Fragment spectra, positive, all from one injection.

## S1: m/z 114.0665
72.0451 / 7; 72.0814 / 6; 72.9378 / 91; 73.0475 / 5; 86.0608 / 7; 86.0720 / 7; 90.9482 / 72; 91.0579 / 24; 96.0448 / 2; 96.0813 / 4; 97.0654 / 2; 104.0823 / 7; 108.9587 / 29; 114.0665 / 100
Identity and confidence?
Best ion formula, uncertain: C4H8N3O+. This spectrum alone may not be enough to confirm it. Some main peaks are unassigned, so the spectrum may be mixed. tR 3.9 min.

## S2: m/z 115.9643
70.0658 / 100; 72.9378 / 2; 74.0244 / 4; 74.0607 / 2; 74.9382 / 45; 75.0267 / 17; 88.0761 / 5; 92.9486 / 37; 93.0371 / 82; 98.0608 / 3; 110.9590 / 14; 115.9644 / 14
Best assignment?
Likely inorganic or metal-containing ion. tR 2.5 min.

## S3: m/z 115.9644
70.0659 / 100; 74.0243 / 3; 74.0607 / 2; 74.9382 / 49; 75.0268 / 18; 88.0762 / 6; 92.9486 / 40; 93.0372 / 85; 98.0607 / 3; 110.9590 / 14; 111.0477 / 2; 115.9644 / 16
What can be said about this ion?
Likely inorganic or metal-containing ion. tR 3.0 min.

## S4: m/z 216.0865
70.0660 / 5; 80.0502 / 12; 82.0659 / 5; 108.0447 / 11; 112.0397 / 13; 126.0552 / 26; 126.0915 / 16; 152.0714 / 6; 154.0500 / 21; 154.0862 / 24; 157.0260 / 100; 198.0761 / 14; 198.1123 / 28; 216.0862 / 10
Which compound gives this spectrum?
Ion C9H14NO5+, likely [M+H]+ of C9H13NO5; structure open. tR 0.9 min.
Peaks:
216.0862 C9H14NO5+ (precursor)
198.0761 C9H12NO4+ (H2O lost)
154.0862 C8H12NO2+ (CH2O3 lost)
154.0500 C7H8NO3+ (C2H6O2 lost)
152.0714 C8H10NO2+ (CH2O2 + H2O lost)
126.0915 C7H12NO+ (C2H2O4 lost)
126.0552 C6H8NO2+ (C3H6O3 lost)
112.0397 C5H6NO2+ (C4H8O3 lost)
108.0447 C6H6NO+ (C3H8O4 lost)
82.0659 C5H8N+ (C4H6O5 lost)
80.0502 C5H6N+ (C4H8O5 lost)
70.0660 C4H8N+ (C5H6O5 lost)

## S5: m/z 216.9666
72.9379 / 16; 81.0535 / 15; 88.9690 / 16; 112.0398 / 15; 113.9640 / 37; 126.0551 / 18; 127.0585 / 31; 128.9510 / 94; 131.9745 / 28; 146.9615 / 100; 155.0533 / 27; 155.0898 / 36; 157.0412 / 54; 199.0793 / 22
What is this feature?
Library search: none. No formula scored well. tR 1.3 min.

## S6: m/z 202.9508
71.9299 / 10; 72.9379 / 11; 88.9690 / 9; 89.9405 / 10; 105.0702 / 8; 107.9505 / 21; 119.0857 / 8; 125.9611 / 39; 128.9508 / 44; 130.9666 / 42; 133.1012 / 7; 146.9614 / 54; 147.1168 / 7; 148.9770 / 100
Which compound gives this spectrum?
Likely inorganic or metal-containing ion. tR 1.1 min.

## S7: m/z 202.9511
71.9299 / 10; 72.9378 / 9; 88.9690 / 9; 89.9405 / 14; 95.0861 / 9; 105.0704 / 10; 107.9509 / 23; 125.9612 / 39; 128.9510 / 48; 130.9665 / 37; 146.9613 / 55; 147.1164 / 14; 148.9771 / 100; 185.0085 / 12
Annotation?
Likely inorganic or metal-containing ion. tR 3.9 min.

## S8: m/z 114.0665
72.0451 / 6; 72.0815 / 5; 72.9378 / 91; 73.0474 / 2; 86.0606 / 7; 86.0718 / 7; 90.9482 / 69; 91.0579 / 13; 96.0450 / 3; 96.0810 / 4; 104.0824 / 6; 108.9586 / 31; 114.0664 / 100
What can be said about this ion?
Best ion formula, uncertain: C4H8N3O+. This spectrum alone may not be enough to confirm it. Some main peaks are unassigned, so the spectrum may be mixed. tR 1.8 min.

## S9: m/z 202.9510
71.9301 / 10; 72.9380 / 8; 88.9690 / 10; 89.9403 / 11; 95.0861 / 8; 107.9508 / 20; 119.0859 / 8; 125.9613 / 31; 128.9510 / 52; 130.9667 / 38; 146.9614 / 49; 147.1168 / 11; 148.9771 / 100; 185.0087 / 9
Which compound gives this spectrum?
Reads as iron adduct ion (FeC4H5NO5+). tR 3.1 min.

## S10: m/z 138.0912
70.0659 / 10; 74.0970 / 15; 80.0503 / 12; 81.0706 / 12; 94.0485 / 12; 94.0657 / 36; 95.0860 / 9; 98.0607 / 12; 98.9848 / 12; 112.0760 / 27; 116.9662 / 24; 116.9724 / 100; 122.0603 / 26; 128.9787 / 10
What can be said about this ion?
Ion formula C8H12NO+; adduct and structure open. Some main peaks are unassigned, so the spectrum may be mixed. tR 0.8 min.

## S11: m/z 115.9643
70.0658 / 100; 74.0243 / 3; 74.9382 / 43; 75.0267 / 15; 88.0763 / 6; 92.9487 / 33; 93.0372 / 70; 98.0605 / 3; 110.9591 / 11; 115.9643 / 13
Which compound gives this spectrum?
Likely inorganic or metal-containing ion. tR 2.0 min.

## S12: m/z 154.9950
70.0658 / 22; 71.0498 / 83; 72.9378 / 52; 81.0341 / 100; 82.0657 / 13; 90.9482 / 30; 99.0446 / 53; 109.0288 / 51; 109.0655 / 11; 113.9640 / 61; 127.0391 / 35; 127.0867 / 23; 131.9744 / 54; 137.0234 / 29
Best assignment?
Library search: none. No formula scored well. tR 1.5 min.

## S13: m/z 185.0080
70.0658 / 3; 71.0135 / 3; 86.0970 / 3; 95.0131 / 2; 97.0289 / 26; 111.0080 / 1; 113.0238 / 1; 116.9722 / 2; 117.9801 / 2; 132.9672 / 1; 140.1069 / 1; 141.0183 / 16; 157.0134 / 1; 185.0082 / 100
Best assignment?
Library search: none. No formula scored well. Neutral losses: CO2 to 141.0183. Small ions: 157.0134 C6H5O5+, 97.0289 C5H5O2+, 95.0131 C5H3O2+, 71.0135 C3H3O2+. tR 2.6 min.

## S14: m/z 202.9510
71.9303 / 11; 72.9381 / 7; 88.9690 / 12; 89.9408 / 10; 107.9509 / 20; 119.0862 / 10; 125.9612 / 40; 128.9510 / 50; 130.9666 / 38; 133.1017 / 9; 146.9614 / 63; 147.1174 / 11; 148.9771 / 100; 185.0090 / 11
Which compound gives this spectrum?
Likely inorganic or metal-containing ion. tR 2.3 min.

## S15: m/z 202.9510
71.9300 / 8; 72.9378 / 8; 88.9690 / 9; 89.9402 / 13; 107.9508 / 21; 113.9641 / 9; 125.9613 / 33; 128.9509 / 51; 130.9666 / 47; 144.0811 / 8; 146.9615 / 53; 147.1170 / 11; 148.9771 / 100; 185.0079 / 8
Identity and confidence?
Likely inorganic or metal-containing ion. tR 1.9 min.

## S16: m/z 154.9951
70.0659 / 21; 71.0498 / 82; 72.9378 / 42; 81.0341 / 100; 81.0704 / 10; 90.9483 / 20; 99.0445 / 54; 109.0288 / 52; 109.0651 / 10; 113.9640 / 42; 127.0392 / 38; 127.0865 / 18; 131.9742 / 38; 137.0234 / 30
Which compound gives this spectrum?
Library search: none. No formula scored well. tR 2.4 min.

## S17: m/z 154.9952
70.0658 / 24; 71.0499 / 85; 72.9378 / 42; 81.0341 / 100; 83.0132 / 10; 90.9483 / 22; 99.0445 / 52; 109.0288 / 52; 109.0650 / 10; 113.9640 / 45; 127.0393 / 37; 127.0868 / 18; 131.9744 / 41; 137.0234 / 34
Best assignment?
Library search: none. No formula scored well. Small ions: 83.0132 C4H3O2+. tR 3.2 min.

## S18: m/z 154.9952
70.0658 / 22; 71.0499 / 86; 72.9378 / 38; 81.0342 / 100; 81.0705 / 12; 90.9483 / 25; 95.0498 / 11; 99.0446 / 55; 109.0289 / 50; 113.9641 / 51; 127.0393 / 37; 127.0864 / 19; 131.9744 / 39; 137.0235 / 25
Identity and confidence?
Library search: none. No formula scored well. tR 4.0 min.

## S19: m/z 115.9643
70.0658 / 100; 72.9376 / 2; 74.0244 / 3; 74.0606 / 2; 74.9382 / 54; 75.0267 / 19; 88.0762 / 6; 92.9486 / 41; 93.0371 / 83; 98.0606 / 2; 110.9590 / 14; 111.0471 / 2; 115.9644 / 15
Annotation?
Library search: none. No formula scored well. tR 4.6 min.

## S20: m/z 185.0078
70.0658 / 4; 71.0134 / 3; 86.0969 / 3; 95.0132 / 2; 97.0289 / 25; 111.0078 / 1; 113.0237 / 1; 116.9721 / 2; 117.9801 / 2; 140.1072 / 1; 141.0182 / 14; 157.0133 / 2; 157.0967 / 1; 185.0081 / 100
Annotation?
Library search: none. No formula scored well. Neutral losses: CO2 to 141.0182. Small ions: 97.0289 C5H5O2+, 95.0132 C5H3O2+, 71.0134 C3H3O2+. tR 0.6 min.

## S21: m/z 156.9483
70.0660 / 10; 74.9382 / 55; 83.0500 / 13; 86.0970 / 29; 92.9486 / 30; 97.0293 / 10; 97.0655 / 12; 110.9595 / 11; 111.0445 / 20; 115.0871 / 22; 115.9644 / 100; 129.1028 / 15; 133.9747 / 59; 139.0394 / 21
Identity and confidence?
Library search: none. No formula scored well. tR 0.9 min.

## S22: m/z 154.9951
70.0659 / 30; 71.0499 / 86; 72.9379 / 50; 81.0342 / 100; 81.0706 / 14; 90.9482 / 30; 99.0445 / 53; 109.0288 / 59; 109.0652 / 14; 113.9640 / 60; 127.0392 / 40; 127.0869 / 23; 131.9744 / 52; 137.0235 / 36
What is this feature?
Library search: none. No formula scored well. tR 0.9 min.

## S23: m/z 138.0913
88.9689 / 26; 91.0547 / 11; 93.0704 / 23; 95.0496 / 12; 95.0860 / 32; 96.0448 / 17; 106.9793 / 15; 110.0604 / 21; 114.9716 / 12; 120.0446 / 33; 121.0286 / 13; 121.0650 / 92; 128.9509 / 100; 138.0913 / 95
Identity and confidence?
Ion formula C8H12NO+; adduct and structure open. tR 2.5 min.
Peaks:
138.0913 C8H12NO+ (precursor)
121.0650 C8H9O+ (NH3 lost)
110.0604 C6H8NO+ (C2H4 lost)
96.0448 C5H6NO+ (C3H6 lost)
95.0860 C7H11+ (HNCO lost)
95.0496 C6H7O+ (C2H5N lost)
93.0704 C7H9+ (CH3NO lost)
91.0547 C7H7+ (CH5NO lost)

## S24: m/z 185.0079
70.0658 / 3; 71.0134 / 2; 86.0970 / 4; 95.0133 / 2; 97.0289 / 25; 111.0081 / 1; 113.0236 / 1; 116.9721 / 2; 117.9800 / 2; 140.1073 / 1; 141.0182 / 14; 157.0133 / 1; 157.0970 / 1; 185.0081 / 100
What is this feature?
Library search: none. No formula scored well. Neutral losses: CO2 to 141.0182. Small ions: 97.0289 C5H5O2+, 95.0133 C5H3O2+, 71.0134 C3H3O2+. tR 1.0 min.

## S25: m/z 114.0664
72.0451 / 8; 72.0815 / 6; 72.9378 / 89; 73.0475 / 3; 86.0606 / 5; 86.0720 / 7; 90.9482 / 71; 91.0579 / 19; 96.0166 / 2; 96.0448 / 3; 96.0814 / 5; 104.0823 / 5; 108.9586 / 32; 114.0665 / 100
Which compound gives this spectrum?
Best ion formula, uncertain: C4H8N3O+. This spectrum alone may not be enough to confirm it. Some main peaks are unassigned, so the spectrum may be mixed. tR 2.6 min.

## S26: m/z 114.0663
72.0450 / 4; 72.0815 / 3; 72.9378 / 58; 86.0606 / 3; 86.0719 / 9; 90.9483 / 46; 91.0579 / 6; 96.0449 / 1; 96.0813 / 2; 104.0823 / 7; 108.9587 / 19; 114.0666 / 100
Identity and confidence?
Ion formula C4H8N3O+; adduct and structure open. This ion alone may not settle the call. tR 0.9 min.

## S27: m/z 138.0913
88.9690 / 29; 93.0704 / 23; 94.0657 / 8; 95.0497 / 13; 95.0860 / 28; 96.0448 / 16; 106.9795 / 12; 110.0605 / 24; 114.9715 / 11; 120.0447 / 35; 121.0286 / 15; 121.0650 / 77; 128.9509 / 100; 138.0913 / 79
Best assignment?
Ion formula C8H12NO+; adduct and structure open. tR 4.5 min.

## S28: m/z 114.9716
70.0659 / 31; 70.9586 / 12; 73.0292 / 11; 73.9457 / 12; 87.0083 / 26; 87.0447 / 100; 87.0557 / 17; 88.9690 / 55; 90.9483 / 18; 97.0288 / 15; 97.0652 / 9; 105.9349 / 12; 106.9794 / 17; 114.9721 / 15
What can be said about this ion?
Likely inorganic or metal-containing ion. This scan alone may not settle the call. tR 0.7 min.

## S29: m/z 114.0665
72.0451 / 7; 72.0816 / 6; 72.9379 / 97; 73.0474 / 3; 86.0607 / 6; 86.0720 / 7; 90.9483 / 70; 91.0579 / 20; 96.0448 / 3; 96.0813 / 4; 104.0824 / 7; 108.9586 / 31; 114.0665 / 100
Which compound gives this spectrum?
Best ion formula, uncertain: C4H8N3O+. This spectrum alone may not be enough to confirm it. Some main peaks are unassigned, so the spectrum may be mixed. tR 3.1 min.

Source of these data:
MS platform: Q Exactive
Study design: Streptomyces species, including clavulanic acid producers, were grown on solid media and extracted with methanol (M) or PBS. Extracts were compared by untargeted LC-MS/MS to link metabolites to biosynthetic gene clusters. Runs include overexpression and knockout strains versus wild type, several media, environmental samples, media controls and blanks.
Sample metadata: run type: blank
Dataset: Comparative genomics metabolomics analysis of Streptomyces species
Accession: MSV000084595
